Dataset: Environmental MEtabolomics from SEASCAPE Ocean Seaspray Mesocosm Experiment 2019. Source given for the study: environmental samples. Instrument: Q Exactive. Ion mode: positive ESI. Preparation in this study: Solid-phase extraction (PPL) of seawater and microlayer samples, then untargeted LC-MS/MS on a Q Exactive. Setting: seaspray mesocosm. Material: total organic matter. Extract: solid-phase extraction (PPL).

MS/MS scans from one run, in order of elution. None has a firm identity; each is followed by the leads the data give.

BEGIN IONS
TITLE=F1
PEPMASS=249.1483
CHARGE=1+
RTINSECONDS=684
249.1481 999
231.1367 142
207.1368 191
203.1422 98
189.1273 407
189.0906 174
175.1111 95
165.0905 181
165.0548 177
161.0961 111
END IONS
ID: C15H21O3+; most likely C15H20O3 as [M+H]+. No structure assigned. (p = 0.80).
Peak formulas, by exact mass: 249.1481 = C15H21O3+ (precursor) | 231.1367 = C15H19O2+ (H2O lost) | 207.1368 = C13H19O2+ (C2H2O lost) | 203.1422 = C14H19O+ (CH2O2 lost) | 189.1273 = C13H17O+ (C2H4O2 lost) | 189.0906 = C12H13O2+ (C3H8O lost) | 175.1111 = C12H15O+ (C3H6O2 lost) | 165.0905 = C10H13O2+ (C5H8O lost) | 165.0548 = C9H9O3+ (C6H12 lost) | 161.0961 = C11H13O+ (C4H8O2 lost)

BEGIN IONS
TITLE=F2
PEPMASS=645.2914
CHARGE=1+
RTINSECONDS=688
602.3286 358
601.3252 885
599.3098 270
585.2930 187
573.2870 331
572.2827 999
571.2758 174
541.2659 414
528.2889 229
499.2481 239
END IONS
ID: Ion formula C35H41N4O8+; adduct and structure open. This scan alone may not settle the call.

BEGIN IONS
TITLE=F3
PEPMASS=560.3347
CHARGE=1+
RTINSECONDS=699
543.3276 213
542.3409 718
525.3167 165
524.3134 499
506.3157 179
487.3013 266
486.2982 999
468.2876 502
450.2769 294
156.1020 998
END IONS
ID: Mass differences fit 2 H2O to 524.3134. By mass alone: 156.1020 C8H14NO2+.

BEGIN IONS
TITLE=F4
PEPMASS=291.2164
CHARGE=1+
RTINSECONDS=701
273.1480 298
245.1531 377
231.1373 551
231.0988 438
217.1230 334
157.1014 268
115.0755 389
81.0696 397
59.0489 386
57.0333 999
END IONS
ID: C15H31O5+; most likely C15H30O5 as [M+H]+. No structure assigned.

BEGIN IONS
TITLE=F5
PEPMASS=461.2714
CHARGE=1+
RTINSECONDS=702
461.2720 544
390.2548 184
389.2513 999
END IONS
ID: C21H42NaO9+; most likely C21H42O9 as [M+Na]+. No structure assigned. (p = 0.78).
Possible structures for C21H42O9 [M+Na]+ (probability): CC(O)COC(C)COC(C)COC(C)COC(C)COC(C)COCCC(=O)O 0.24 | CC(O)COC(C)COC(C)COC(C)COC(C)COC(C)COC(C)C(=O)O (in silico) 0.11 | not listed 0.65
Peak formulas, by exact mass: 461.2720 = C21H42NaO9+ (precursor) | 389.2513 = C18H38NaO7+ (C3H4O2 lost)

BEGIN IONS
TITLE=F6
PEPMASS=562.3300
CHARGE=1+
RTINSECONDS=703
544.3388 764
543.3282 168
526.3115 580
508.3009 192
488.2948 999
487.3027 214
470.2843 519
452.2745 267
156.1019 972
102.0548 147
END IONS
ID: By mass alone: 156.1019 C8H14NO2+, 102.0548 C4H8NO2+.

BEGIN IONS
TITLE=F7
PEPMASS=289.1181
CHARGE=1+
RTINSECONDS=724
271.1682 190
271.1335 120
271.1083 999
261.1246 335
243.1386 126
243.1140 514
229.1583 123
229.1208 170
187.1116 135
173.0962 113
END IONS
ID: Mass differences fit H2O to 271.1083.

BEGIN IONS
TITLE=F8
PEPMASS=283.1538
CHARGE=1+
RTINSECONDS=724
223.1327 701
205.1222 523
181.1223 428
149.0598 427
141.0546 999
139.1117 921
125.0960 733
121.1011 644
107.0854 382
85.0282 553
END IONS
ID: C15H23O5+; most likely C15H22O5 as [M+H]+. No structure assigned. (p = 0.82).
Possible structures for C15H22O5 [M+H]+ (probability): CC(=O)OC1CC(C)(C)C2(OC(C)=CC2=O)C(C)(O)C1 (in silico) 0.08 | CC(=O)OC1CC(=O)C(=O)C(C)=CC(C)(C)C(C)(O)C1 0.04 | not listed 0.88
Peak formulas, by exact mass: 223.1327 = C13H19O3+ (C2H4O2 lost) | 205.1222 = C13H17O2+ (C2H6O3 lost) | 181.1223 = C11H17O2+ | 149.0598 = C9H9O2+ | 141.0546 = C7H9O3+ | 139.1117 = C9H15O+ | 125.0960 = C8H13O+ | 121.1011 = C9H13+ | 107.0854 = C8H11+ | 85.0282 = C4H5O2+

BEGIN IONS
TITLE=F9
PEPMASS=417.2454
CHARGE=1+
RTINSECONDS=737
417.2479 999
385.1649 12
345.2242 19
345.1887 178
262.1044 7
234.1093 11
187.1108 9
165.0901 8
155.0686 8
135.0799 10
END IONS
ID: Ion formula probably C19H38NaO8+. This ion alone may not settle the call. (p = 0.73).
Peak formulas, by exact mass: 417.2479 = C19H38NaO8+ (precursor) | 345.2242 = C16H34NaO6+ (C3H4O2 lost) | 345.1887 = C15H30NaO7+ (C4H8O lost) | 187.1108 = C13H15O+ | 165.0901 = C10H13O2+ | 155.0686 = C6H12NaO3+ | 135.0799 = C9H11O+

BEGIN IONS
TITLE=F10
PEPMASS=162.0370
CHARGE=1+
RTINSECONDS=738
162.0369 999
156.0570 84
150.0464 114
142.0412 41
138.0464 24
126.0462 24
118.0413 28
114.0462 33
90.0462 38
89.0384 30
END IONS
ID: Ion formula C9H8NS+; adduct and structure open. May be an in-source fragment.

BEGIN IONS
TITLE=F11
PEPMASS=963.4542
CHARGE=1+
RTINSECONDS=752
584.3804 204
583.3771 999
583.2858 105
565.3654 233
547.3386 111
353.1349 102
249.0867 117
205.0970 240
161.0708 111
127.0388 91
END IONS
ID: By mass alone: 127.0388 C6H7O3+.

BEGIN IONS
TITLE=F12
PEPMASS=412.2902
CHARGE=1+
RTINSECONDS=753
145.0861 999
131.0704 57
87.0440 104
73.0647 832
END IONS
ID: Ion formula probably C19H42NO8+. (p = 0.81).
Peak formulas, by exact mass: 145.0861 = C7H13O3+ | 131.0704 = C6H11O3+ | 87.0440 = C4H7O2+ | 73.0647 = C4H9O+

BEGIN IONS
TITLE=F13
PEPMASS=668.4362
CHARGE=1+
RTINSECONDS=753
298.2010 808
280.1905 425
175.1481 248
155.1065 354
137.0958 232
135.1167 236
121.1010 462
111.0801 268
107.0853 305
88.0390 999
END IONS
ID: Ion formula probably C36H62NO10+. (p = 0.85).
Peak formulas, by exact mass: 298.2010 = C16H28NO4+ | 280.1905 = C16H26NO3+ | 175.1481 = C13H19+ | 155.1065 = C9H15O2+ | 137.0958 = C9H13O+ | 135.1167 = C10H15+ | 121.1010 = C9H13+ | 111.0801 = C7H11O+ | 107.0853 = C8H11+ | 88.0390 = C3H6NO2+

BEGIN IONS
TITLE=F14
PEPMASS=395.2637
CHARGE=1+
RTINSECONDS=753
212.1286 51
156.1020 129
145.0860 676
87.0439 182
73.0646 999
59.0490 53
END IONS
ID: Ion formula probably C19H39O8+. (p = 0.55).
Peak formulas, by exact mass: 145.0860 = C7H13O3+ | 87.0439 = C4H7O2+ | 73.0646 = C4H9O+ | 59.0490 = C3H7O+

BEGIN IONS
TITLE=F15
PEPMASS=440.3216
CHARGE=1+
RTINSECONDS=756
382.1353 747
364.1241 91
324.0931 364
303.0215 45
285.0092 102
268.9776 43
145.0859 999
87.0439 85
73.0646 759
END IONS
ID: By mass alone: 145.0859 C7H13O3+, 87.0439 C4H7O2+, 73.0646 C4H9O+.

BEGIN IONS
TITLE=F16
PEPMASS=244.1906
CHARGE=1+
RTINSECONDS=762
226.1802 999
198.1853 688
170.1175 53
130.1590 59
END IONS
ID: Tentatively 5-(dibutylamino)-5-oxopentanoic acid, CCCCN(CCCC)C(=O)CCCC(=O)O (C13H25NO3, [M+H]+). Likely class: Fatty Acyls. (p = 0.52).
Possible structures for C13H25NO3 [M+H]+ (probability): 5-(dibutylamino)-5-oxopentanoic acid, CCCCN(CCCC)C(=O)CCCC(=O)O 0.52 | 5-[bis(2-methylpropyl)amino]-5-oxopentanoic acid, CC(C)CN(CC(C)C)C(=O)CCCC(=O)O 0.05 | not listed 0.43
Peak formulas, by exact mass: 226.1802 = C13H24NO2+ (H2O lost) | 198.1853 = C12H24NO+ (CH2O2 lost) | 170.1175 = C9H16NO2+ (C4H10O lost) | 130.1590 = C8H20N+

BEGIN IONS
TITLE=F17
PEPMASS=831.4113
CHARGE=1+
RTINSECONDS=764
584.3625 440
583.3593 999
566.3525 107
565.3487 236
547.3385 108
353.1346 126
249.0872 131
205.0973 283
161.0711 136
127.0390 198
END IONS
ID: By mass alone: 127.0390 C6H7O3+.

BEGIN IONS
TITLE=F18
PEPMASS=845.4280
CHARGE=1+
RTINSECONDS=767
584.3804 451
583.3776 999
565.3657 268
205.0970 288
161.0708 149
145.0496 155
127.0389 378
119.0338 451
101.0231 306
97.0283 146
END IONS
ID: By mass alone: 145.0496 C6H9O4+, 127.0389 C6H7O3+, 119.0338 C4H7O4+, 101.0231 C4H5O3+, 97.0283 C5H5O2+.

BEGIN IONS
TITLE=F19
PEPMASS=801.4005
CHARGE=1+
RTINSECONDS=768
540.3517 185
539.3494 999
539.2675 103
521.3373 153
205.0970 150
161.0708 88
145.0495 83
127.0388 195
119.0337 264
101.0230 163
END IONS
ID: By mass alone: 145.0495 C6H9O4+, 127.0388 C6H7O3+, 119.0337 C4H7O4+, 101.0230 C4H5O3+.

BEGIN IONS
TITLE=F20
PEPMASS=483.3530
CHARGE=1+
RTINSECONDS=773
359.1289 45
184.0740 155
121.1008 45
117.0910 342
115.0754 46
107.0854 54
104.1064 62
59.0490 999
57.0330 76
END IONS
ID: Likely PPG (8), CC(O)COC(C)COC(C)COC(C)COC(C)COC(C)COC(C)COC(C)CO (C24H50O9, [M+H]+). (p = 0.85).
Possible structures for C24H50O9 [M+H]+ (probability): PPG (8), CC(O)COC(C)COC(C)COC(C)COC(C)COC(C)COC(C)COC(C)CO 0.85 | not listed 0.15
Peak formulas, by exact mass: 121.1008 = C9H13+ | 117.0910 = C6H13O2+ | 115.0754 = C6H11O2+ | 107.0854 = C8H11+ | 59.0490 = C3H7O+ | 57.0330 = C3H5O+

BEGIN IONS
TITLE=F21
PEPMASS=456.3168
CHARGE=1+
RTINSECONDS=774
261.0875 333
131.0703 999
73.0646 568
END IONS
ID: C21H46NO9+; most likely C21H42O9 as [M+NH4]+. No structure assigned. (p = 0.88).
Peak formulas, by exact mass: 131.0703 = C6H11O3+ | 73.0646 = C4H9O+

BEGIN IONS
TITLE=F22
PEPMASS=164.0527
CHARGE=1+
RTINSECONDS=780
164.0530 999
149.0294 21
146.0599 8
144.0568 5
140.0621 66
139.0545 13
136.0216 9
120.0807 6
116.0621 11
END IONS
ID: Mass differences fit C2H4 to 136.0216.

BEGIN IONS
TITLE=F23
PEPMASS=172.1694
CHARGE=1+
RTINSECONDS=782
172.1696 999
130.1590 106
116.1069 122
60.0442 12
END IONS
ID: Likely N,N-Dibutylacetamide, CCCCN(CCCC)C(C)=O (C10H21NO, [M+H]+). (p = 0.71).
Possible structures for C10H21NO [M+H]+ (probability): N,N-Dibutylacetamide, CCCCN(CCCC)C(C)=O 0.71 | not listed 0.29
Peak formulas, by exact mass: 172.1696 = C10H22NO+ (precursor) | 130.1590 = C8H20N+ (C2H2O lost) | 116.1069 = C6H14NO+ (C4H8 lost) | 60.0442 = C2H6NO+

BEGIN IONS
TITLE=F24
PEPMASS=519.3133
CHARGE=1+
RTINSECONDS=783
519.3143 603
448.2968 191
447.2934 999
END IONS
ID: C24H48NaO10+; most likely C24H48O10 as [M+Na]+. No structure assigned. Likely class: Carboxylic acids and derivatives. (p = 0.85).
Possible structures for C24H48O10 [M+Na]+ (probability): CC(O)COC(C)COC(C)COC(C)COC(C)COC(C)COC(C)COCCC(=O)O 0.22 | CC(O)COC(C)COC(C)COC(C)COC(C)COC(C)COC(C)COC(C)C(=O)O (in silico) 0.04 | CCCCCCCOCCOCCOCCOCCOCCOCCOCCOCCC(=O)O 0.03 | CC(CO)OCC(C)OCC(C)OCC(C)OCC(C)OCC(C)OCC(C)OCCC(=O)O (in silico) 0.03 | not listed 0.68

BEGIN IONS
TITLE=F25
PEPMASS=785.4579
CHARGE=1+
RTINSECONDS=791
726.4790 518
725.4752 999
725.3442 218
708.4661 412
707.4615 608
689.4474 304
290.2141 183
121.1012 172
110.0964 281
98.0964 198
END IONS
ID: By mass alone: 121.1012 C9H13+, 110.0964 C7H12N+, 98.0964 C6H12N+.

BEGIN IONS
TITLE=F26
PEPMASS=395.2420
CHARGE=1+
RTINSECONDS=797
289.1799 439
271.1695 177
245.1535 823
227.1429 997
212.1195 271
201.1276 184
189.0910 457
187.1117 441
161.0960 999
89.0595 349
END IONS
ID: Ion formula probably C22H35O6+. (p = 0.63).
Peak formulas, by exact mass: 289.1799 = C18H25O3+ | 245.1535 = C16H21O2+ | 212.1195 = C15H16O+• | 201.1276 = C14H17O+ | 189.0910 = C12H13O2+ | 187.1117 = C13H15O+ | 161.0960 = C11H13O+

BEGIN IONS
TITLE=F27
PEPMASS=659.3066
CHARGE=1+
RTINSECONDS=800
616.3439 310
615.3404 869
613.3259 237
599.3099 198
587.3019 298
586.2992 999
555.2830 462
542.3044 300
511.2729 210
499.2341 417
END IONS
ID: Ion formula C36H43N4O8+; adduct and structure open. This scan alone may not settle the call.

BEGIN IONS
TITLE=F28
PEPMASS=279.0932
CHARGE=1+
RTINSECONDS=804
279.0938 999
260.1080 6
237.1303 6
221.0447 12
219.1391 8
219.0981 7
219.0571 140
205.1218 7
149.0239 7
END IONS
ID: Ion formula C18H16OP+; adduct and structure open.

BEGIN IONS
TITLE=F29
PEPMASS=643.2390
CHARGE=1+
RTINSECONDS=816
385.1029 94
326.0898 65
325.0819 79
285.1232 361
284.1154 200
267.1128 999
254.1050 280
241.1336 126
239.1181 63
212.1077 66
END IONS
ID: C34H35N4O9+; most likely C34H34N4O9 as [M+H]+. No structure assigned. (p = 0.90).
Peak formulas, by exact mass: 385.1029 = C19H17N2O7+ | 325.0819 = C17H13N2O5+ | 285.1232 = C16H17N2O3+ | 284.1154 = C16H16N2O3+• | 267.1128 = C16H15N2O2+ | 254.1050 = C15H14N2O2+• | 241.1336 = C15H17N2O+ | 239.1181 = C15H15N2O+ | 212.1077 = C14H14NO+

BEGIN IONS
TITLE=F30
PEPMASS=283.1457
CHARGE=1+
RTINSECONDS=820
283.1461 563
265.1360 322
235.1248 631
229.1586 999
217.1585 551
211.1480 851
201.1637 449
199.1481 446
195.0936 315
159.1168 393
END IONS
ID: Ion formula probably C16H24ClO2+. (p = 0.59).
Peak formulas, by exact mass: 283.1461 = C16H24ClO2+ (precursor) | 265.1360 = C16H22ClO+ (H2O lost) | 235.1248 = C15H20Cl+ (CH4O2 lost) | 229.1586 = C16H21O+ (H3ClO lost) | 217.1585 = C15H21O+ (CH3ClO lost) | 211.1480 = C16H19+ (H5ClO2 lost) | 201.1637 = C15H21+ (CH3ClO2 lost) | 199.1481 = C15H19+ (CH5ClO2 lost) | 195.0936 = C12H16Cl+ (C4H8O2 lost) | 159.1168 = C12H15+

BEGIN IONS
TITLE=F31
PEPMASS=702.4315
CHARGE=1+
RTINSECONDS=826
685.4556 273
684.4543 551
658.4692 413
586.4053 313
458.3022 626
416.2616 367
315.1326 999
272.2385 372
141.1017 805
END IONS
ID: C38H60N3O9+; most likely C38H59N3O9 as [M+H]+. No structure assigned. This scan alone may not settle the call. (p = 0.73).
Peak formulas, by exact mass: 586.4053 = C30H56N3O8+ | 315.1326 = C17H19N2O4+ | 141.1017 = C7H13N2O+

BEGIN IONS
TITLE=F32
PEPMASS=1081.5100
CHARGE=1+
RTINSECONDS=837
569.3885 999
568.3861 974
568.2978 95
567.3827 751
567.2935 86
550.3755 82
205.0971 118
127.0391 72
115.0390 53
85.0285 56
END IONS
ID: By mass alone: 127.0391 C6H7O3+, 115.0390 C5H7O3+, 85.0285 C4H5O2+.

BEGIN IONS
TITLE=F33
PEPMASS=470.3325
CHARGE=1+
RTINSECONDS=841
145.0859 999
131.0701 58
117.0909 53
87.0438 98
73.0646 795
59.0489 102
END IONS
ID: C22H48NO9+; most likely C22H44O9 as [M+NH4]+. No structure assigned. (p = 0.90).
Peak formulas, by exact mass: 145.0859 = C7H13O3+ | 131.0701 = C6H11O3+ | 117.0909 = C6H13O2+ | 87.0438 = C4H7O2+ | 73.0646 = C4H9O+ | 59.0489 = C3H7O+

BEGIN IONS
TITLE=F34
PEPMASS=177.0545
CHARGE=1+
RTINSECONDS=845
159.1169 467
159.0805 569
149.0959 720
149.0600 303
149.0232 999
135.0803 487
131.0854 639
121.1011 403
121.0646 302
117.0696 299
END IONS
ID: Tentatively Monoethyl phthalate, CCOC(=O)c1ccccc1C(=O)O (C10H10O4, [M+H-H2O]+).
